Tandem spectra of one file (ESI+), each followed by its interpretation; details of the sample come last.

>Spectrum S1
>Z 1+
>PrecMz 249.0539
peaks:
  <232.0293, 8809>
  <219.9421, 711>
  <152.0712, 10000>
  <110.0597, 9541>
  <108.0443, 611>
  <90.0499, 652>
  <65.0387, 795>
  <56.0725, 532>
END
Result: Small ions: 152.0712 C8H10NO2+, 108.0443 C6H6NO+, 65.0387 C5H5+. Formula: undetermined. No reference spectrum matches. RT = 399 s

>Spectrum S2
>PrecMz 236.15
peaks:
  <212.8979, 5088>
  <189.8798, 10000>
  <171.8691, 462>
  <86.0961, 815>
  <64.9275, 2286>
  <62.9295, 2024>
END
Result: Reads as inorganic or metal-containing ion. RT = 447 s

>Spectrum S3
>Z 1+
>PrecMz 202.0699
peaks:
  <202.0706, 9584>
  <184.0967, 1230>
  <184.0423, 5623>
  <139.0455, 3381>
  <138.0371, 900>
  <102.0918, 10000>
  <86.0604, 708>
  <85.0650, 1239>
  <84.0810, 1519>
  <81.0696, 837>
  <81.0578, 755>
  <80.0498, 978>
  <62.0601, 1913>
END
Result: Small ions: 102.0918 C5H12NO+, 86.0604 C4H8NO+, 85.0650 C5H9O+, 84.0810 C5H10N+, 80.0498 C5H6N+, 62.0601 C2H8NO+. Formula: undetermined. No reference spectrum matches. RT = 450 s

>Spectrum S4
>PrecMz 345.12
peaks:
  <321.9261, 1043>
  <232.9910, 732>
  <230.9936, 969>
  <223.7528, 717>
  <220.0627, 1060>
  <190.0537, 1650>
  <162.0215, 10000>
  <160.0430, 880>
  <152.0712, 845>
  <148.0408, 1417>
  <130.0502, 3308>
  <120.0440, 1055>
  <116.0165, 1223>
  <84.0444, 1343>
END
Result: Small ions: 152.0712 C8H10NO2+, 130.0502 C5H8NO3+, 84.0444 C4H6NO+. Formula: undetermined. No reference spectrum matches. RT = 452 s

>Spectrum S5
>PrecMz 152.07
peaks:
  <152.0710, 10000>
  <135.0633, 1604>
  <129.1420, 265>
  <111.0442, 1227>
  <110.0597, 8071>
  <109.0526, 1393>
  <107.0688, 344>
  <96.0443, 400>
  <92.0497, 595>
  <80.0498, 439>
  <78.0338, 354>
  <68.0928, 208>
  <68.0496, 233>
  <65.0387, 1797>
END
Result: Small ions: 111.0442 C6H7O2+, 110.0597 C6H8NO+, 92.0497 C6H6N+, 80.0498 C5H6N+, 65.0387 C5H5+. Formula: undetermined. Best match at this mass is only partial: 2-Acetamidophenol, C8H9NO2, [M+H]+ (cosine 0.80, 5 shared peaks). RT = 483 s

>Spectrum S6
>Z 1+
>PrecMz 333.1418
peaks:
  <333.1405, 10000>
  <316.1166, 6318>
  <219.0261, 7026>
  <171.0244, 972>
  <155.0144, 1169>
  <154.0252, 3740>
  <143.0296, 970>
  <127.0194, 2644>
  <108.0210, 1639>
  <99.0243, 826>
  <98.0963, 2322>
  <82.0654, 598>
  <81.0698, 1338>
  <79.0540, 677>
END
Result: Small ions: 98.0963 C6H12N+, 82.0654 C5H8N+, 81.0698 C6H9+, 79.0540 C6H7+. Formula: undetermined. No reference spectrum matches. RT = 493 s

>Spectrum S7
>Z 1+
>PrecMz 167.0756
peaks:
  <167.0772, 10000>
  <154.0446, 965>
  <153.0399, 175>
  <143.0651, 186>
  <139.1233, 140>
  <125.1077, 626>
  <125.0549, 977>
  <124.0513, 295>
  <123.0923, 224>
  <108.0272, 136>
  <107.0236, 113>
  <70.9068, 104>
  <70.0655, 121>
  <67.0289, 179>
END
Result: Best ion formula, uncertain: C6H8N5O+. The selected precursor is its M+1 isotope peak. RT = 530 s

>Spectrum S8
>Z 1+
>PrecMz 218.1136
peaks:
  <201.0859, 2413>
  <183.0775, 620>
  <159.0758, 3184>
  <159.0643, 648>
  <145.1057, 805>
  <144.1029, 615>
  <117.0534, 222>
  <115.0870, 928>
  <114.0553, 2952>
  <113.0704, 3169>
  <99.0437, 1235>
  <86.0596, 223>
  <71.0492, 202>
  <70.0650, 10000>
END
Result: Small ions: 115.0870 C5H11N2O+, 114.0553 C5H8NO2+, 113.0704 C5H9N2O+, 70.0650 C4H8N+. Formula: undetermined. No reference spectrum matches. RT = 581 s

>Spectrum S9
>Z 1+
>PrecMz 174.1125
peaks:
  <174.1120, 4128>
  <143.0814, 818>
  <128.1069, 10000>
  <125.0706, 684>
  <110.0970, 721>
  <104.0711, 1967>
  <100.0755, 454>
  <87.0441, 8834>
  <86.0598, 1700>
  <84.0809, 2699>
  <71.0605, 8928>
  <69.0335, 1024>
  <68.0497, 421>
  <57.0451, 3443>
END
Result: Small ions: 143.0814 C6H11N2O2+, 128.1069 C7H14NO+, 110.0970 C7H12N+, 104.0711 C4H10NO2+, 87.0441 C4H7O2+, 86.0598 C4H8NO+, 84.0809 C5H10N+, 69.0335 C4H5O+. Formula: undetermined. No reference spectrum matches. RT = 583 s

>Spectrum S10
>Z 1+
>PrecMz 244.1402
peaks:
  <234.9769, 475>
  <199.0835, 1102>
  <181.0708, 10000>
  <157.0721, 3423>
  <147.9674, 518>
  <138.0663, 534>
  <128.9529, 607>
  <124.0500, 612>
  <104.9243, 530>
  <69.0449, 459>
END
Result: Small ions: 138.0663 C6H8N3O+, 124.0500 C5H6N3O+. Formula: undetermined. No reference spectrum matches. RT = 586 s

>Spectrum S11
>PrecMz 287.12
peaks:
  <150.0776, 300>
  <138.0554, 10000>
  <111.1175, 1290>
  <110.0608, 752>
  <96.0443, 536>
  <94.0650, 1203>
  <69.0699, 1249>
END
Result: Small ions: 96.0443 C5H6NO+, 94.0650 C6H8N+, 69.0699 C5H9+. Formula: undetermined. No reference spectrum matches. RT = 607 s

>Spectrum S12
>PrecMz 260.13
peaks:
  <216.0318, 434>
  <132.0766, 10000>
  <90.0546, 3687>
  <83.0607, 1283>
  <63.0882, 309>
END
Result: Small ions: 90.0546 C3H8NO2+. Formula: undetermined. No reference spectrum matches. RT = 729 s

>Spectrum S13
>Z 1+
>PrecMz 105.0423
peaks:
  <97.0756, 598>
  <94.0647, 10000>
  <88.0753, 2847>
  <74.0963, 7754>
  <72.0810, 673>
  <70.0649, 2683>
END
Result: Formula: undetermined. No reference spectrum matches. RT = 1151 s

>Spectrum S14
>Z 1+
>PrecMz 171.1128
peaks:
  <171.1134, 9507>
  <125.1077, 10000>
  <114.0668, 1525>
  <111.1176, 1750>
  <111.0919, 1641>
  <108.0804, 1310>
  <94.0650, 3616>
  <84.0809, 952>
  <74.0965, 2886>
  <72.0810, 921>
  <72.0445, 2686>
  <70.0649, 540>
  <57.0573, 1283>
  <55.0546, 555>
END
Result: Small ions: 125.1077 C7H13N2+, 111.0919 C6H11N2+, 108.0804 C7H10N+, 94.0650 C6H8N+, 84.0809 C5H10N+, 74.0965 C4H12N+, 72.0810 C4H10N+, 72.0445 C3H6NO+, 70.0649 C4H8N+, 55.0546 C4H7+. Formula: undetermined. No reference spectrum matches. RT = 1166 s

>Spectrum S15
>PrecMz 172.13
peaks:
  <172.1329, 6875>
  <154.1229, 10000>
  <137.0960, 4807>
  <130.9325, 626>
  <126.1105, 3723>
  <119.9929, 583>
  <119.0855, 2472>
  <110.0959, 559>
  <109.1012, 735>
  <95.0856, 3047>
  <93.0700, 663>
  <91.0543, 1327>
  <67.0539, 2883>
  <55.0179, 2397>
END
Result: Formula: undetermined. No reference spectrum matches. RT = 1310 s

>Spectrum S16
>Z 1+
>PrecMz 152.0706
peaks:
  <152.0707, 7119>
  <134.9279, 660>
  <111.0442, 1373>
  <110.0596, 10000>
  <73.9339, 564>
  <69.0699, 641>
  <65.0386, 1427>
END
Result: Small ions: 111.0442 C6H7O2+, 69.0699 C5H9+, 65.0386 C5H5+. Formula: undetermined. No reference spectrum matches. RT = 1433 s

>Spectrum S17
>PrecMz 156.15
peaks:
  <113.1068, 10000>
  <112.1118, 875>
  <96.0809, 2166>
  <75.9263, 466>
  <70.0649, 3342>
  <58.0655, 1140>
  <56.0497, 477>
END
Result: Small ions: 113.1068 C6H13N2+, 112.1118 C7H14N+, 96.0809 C6H10N+, 70.0649 C4H8N+, 58.0655 C3H8N+. Formula: undetermined. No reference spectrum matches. RT = 1440 s

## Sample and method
Organism: Homo sapiens
MS platform: Q Exactive
Smoking: NonSmoker
Extract: chloroform/methanol/water (1:3:1)
Clinical group: resistant hypertension patients
Material: urine
Method: pHILIC, Q Exactive, positive mode MS/MS
Title: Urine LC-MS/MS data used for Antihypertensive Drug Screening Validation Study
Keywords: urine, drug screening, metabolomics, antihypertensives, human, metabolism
